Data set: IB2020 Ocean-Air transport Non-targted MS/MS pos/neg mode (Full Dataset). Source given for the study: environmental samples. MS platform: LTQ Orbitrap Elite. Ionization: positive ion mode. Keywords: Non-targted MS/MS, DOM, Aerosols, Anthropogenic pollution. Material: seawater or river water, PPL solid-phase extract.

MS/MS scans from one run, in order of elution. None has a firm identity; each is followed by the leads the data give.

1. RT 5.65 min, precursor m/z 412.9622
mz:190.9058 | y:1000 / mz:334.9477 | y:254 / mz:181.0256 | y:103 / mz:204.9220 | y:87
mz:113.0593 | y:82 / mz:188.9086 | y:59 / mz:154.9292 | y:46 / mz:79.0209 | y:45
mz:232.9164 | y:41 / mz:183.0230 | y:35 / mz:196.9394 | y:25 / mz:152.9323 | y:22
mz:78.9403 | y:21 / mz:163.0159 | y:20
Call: Likely inorganic or metal-containing ion. Estimated probability 0.80.

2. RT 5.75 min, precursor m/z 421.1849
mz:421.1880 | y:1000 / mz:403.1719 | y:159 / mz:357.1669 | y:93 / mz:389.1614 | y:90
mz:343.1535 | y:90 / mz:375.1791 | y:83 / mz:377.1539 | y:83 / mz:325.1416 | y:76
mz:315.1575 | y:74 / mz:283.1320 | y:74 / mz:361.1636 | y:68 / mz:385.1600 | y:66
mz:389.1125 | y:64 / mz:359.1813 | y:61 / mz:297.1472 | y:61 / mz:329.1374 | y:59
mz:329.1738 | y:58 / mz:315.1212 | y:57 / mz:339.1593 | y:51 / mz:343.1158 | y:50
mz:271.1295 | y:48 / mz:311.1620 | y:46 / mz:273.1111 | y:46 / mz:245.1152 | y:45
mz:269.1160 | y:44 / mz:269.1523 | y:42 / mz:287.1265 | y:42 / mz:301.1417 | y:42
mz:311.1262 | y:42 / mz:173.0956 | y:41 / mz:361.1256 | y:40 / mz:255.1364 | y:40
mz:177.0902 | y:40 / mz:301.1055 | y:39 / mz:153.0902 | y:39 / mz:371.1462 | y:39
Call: Precursor loses H2O to 403.1719, CH2O2 + H2O to 357.1669. No formula scored well. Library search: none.

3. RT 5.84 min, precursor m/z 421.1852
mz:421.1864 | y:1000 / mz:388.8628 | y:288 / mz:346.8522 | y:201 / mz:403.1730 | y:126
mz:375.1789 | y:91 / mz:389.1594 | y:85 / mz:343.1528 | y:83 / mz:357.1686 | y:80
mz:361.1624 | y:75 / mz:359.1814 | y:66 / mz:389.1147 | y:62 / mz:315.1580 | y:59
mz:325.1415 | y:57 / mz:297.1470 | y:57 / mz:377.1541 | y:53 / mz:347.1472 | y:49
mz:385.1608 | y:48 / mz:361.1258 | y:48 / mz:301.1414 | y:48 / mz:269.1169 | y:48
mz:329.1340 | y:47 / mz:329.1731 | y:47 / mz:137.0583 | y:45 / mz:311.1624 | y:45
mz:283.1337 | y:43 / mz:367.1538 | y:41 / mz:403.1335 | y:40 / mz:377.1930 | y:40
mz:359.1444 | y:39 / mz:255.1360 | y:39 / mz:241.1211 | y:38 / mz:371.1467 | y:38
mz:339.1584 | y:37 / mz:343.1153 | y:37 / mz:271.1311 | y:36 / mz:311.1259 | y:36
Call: Precursor loses H2O to 403.1730, CH2O2 to 375.1789, C2H4O2 to 361.1624, CH2O2 + H2O to 357.1686. No formula scored well. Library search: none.

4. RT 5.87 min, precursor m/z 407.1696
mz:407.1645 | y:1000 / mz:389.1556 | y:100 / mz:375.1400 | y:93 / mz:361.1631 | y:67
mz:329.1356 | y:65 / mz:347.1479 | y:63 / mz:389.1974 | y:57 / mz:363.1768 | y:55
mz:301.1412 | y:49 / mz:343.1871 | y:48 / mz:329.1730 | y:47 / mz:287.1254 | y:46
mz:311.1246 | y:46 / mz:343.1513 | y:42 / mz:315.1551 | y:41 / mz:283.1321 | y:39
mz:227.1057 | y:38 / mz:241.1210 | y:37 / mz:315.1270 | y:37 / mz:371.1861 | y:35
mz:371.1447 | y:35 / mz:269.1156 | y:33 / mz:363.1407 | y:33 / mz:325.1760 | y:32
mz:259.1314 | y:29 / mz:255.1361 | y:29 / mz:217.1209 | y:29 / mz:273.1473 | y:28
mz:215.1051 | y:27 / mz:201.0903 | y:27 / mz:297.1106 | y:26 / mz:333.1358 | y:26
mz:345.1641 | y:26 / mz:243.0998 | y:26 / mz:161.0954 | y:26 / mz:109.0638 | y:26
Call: Precursor loses CH2O2 to 361.1631, C2H4O2 to 347.1479, CH2O2 + H2O to 343.1513, C6H12O6 to 227.1057. No formula scored well. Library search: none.

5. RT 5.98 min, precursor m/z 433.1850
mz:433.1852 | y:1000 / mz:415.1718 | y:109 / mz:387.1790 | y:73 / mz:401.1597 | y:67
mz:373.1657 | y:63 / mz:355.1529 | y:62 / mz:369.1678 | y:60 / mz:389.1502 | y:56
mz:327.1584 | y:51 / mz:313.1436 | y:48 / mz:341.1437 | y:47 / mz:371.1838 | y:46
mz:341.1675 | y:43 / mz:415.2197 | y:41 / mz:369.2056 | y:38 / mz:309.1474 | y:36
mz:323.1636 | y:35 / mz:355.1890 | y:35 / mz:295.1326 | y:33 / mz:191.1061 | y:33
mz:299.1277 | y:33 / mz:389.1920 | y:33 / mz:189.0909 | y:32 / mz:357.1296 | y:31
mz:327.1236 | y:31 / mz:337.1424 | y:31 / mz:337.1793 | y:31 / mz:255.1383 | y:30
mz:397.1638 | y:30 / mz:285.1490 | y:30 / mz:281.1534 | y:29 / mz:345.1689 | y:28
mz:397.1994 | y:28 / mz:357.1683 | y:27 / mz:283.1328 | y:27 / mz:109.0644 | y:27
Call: C23H29O8+; most likely C23H28O8 as [M+H]+. No structure assigned. Estimated probability 0.71.
Fragment ions: 433.1852 precursor | 415.1718 C23H27O7+ (H2O lost) | 397.1638 C23H25O6+ (2 H2O lost) | 387.1790 C22H27O6+ (CH2O2 lost) | 371.1838 C22H27O5+ (CH2O3 lost) | 369.1678 C22H25O5+ (CH2O2 + H2O lost) | 357.1683 C21H25O5+ (C2H4O3 lost) | 355.1890 C22H27O4+ (CH2O4 lost) | 355.1529 C21H23O5+ (C2H6O3 lost) | 345.1689 C20H25O5+ (C3H4O3 lost) | 337.1793 C22H25O3+ (CH4O5 lost) | 337.1424 C21H21O4+ (C2H8O4 lost) | 327.1584 C20H23O4+ (C3H6O4 lost) | 323.1636 C21H23O3+ (C2H6O5 lost) | 309.1474 C20H21O3+ (C3H8O5 lost) | 295.1326 C19H19O3+ (C4H10O5 lost) | 281.1534 C19H21O2+ (C4H8O6 lost) | 191.1061 C12H15O2+ | 189.0909 C12H13O2+ | 109.0644 C7H9O+

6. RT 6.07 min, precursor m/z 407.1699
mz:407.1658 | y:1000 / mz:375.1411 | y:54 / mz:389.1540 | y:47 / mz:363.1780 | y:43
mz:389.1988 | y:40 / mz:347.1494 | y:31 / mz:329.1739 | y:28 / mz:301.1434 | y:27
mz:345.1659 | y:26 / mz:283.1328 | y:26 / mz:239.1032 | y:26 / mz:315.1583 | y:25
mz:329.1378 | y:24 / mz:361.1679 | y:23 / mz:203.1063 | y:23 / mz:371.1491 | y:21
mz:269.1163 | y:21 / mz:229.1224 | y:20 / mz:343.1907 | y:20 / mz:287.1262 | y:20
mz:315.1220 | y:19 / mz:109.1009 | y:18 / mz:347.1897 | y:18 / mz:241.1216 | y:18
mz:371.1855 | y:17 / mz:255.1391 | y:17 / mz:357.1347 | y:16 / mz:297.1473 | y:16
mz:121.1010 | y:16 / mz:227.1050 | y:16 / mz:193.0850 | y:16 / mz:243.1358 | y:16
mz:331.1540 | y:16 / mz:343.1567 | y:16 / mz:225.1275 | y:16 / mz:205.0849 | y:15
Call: Composition C21H27O8+; not identified further.

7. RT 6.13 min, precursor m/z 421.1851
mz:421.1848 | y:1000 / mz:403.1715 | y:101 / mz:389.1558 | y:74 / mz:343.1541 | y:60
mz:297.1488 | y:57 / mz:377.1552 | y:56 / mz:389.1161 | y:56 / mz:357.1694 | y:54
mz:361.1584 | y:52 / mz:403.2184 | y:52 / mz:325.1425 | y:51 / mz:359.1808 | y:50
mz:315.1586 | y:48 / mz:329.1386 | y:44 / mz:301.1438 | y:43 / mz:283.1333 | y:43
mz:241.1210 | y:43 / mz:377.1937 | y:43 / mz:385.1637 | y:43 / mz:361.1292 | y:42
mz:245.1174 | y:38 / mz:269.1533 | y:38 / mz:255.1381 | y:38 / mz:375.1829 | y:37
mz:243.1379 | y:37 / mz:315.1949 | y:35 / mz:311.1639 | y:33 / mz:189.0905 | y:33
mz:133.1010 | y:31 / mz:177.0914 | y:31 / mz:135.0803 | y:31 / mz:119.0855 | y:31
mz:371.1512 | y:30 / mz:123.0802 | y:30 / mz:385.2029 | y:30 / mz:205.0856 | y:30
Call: Composition C22H29O8+; not identified further. A better scan would help confirm this.

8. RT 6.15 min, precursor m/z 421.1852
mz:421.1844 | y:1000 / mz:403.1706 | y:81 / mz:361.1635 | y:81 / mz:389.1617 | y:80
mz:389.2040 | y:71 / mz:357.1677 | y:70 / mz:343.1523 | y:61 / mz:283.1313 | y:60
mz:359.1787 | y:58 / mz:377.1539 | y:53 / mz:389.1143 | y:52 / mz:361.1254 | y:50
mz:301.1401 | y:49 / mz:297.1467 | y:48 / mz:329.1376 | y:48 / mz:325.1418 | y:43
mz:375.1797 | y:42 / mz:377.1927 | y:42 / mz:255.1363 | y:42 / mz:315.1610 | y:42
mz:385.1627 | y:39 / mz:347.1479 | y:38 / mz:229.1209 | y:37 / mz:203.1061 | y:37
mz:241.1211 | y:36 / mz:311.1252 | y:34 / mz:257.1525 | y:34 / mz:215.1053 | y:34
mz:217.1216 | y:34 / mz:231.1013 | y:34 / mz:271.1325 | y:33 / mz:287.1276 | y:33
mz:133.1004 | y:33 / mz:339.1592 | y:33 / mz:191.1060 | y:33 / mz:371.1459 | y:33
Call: C22H29O8+; most likely C22H28O8 as [M+H]+. No structure assigned. Estimated probability 0.84.
Fragment ions: 421.1844 precursor | 385.1627 C22H25O6+ (2 H2O lost) | 375.1797 C21H27O6+ (CH2O2 lost) | 371.1459 C21H23O6+ (CH6O2 lost) | 361.1635 C20H25O6+ (C2H4O2 lost) | 361.1254 C19H21O7+ (C3H8O lost) | 357.1677 C21H25O5+ (CH2O2 + H2O lost) | 347.1479 C19H23O6+ (C3H6O2 lost) | 343.1523 C20H23O5+ (C2H6O3 lost) | 329.1376 C19H21O5+ (C3H8O3 lost) | 325.1418 C20H21O4+ (C2H8O4 lost) | 297.1467 C19H21O3+ (C3H8O5 lost) | 287.1276 C17H19O4+ (C5H10O4 lost) | 283.1313 C18H19O3+ (C4H10O5 lost) | 271.1325 C17H19O3+ (C5H10O5 lost) | 257.1525 C17H21O2+ (C5H8O6 lost) | 255.1363 C17H19O2+ (C5H10O6 lost) | 241.1211 C16H17O2+ (C6H12O6 lost) | 231.1013 C14H15O3+ (C8H14O5 lost) | 229.1209 C15H17O2+ (C7H12O6 lost) | 217.1216 C14H17O2+ | 215.1053 C14H15O2+ | 203.1061 C13H15O2+ | 191.1060 C12H15O2+ | 133.1004 C10H13+

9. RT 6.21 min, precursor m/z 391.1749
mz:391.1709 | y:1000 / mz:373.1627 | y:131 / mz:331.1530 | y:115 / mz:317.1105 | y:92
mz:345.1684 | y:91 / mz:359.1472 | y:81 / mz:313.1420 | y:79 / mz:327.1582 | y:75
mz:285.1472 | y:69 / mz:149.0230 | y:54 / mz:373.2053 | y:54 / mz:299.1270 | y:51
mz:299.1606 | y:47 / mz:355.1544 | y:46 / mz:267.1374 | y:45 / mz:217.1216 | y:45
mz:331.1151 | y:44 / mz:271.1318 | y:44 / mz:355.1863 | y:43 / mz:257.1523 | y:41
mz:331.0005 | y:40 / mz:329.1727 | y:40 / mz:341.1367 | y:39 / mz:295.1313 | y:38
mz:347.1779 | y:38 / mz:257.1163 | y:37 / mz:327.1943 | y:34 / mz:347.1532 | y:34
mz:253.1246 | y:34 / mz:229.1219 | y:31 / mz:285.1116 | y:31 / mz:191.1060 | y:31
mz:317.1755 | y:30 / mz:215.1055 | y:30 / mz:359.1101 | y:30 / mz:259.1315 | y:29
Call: Precursor loses H2O to 373.1627, CH4O to 359.1472, CH2O2 to 345.1684, C2H4O2 to 331.1530. No formula scored well. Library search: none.

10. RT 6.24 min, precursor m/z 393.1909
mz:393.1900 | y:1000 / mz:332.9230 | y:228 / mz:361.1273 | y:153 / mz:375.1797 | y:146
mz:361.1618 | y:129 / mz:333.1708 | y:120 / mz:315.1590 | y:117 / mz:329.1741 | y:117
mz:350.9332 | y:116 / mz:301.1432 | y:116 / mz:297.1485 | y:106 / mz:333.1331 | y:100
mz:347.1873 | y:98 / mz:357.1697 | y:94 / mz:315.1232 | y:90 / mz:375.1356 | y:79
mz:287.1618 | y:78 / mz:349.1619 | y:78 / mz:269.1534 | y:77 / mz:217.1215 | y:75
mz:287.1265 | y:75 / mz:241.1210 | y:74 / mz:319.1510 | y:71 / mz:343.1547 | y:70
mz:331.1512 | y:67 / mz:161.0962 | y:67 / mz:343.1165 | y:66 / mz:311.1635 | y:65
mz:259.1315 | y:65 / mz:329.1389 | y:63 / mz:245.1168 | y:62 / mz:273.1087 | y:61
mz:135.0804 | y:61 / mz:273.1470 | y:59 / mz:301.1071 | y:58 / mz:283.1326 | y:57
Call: C21H29O7+; most likely C21H28O7 as [M+H]+. No structure assigned.

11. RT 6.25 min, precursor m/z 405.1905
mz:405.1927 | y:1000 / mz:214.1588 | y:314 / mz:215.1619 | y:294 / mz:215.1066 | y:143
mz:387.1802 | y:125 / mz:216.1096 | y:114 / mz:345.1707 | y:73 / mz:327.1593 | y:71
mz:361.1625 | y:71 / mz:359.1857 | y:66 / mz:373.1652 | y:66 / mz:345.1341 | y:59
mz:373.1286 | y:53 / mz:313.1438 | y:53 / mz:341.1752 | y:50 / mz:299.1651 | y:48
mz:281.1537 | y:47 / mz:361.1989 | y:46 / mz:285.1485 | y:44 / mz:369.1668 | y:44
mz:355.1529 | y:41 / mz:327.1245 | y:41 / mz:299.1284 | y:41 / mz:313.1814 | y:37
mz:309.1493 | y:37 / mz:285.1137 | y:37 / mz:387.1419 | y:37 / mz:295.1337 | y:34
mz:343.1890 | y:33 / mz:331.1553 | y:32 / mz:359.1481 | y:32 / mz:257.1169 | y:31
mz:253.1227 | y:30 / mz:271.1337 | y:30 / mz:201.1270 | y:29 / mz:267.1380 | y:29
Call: Precursor loses 2 H2O to 369.1668, CO2 to 361.1989, C2H6O to 359.1481. No formula scored well. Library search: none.

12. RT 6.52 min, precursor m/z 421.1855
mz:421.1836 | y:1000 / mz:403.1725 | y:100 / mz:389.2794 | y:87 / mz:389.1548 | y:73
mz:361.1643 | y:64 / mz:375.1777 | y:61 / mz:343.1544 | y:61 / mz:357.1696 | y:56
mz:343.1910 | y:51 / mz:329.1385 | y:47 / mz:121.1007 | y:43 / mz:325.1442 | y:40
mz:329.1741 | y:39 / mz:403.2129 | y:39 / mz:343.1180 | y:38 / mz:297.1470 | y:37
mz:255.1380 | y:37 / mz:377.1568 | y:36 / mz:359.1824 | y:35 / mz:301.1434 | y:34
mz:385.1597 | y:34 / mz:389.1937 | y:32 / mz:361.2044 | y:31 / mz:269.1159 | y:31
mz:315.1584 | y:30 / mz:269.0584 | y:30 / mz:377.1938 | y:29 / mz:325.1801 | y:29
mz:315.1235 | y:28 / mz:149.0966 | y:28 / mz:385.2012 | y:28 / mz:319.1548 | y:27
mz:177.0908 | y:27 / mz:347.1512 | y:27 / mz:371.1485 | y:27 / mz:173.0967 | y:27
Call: Composition C22H29O8+; not identified further.

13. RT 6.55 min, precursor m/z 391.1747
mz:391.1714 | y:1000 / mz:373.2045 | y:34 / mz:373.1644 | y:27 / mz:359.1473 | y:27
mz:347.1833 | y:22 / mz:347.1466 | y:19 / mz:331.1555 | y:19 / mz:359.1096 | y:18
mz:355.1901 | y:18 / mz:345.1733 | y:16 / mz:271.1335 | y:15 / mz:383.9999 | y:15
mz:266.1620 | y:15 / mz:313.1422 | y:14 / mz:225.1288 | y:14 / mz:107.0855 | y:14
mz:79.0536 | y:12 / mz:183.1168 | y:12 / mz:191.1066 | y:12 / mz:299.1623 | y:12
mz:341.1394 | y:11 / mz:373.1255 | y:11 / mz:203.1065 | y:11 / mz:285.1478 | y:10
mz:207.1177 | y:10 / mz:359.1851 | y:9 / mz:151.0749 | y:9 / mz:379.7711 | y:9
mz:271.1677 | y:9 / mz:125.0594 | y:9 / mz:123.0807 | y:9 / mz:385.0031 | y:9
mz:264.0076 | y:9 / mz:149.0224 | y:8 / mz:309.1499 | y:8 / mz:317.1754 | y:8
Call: C21H27O7+; most likely C21H26O7 as [M+H]+. No structure assigned.

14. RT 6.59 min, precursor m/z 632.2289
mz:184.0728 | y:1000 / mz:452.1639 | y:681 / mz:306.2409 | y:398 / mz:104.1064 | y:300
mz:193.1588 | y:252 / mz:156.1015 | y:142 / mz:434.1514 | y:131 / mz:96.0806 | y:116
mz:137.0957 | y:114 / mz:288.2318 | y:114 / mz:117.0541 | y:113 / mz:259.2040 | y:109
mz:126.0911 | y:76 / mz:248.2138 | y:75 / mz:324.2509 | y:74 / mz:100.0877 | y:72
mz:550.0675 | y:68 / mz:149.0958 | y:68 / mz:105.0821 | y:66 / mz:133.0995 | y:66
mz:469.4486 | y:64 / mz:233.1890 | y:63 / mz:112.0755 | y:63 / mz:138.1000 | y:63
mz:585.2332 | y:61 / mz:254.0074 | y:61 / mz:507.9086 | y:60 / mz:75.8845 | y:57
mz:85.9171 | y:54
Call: Precursor loses C6H12O6 to 452.1639. Fragments with one fitting formula: 156.1015 C8H14NO2+, 149.0958 C10H13O+, 137.0957 C9H13O+, 126.0911 C7H12NO+, 117.0541 C5H9O3+, 112.0755 C6H10NO+, 104.1064 C5H14NO+, 96.0806 C6H10N+. No formula scored well. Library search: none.

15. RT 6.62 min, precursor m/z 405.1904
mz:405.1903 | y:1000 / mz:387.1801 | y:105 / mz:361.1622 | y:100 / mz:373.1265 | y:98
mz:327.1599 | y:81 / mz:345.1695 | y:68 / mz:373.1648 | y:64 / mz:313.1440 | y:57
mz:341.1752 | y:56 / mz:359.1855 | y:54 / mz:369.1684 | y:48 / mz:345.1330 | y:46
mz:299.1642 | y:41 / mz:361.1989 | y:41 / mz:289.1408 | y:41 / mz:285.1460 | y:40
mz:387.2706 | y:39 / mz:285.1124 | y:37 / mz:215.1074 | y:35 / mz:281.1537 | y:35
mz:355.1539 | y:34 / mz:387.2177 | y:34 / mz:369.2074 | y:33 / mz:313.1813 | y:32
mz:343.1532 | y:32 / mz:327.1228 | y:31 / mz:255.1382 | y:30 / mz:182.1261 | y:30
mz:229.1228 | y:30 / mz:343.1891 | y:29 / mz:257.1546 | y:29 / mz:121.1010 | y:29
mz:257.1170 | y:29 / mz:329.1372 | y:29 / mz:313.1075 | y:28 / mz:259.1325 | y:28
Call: C22H29O7+; most likely C22H28O7 as [M+H]+. No structure assigned.
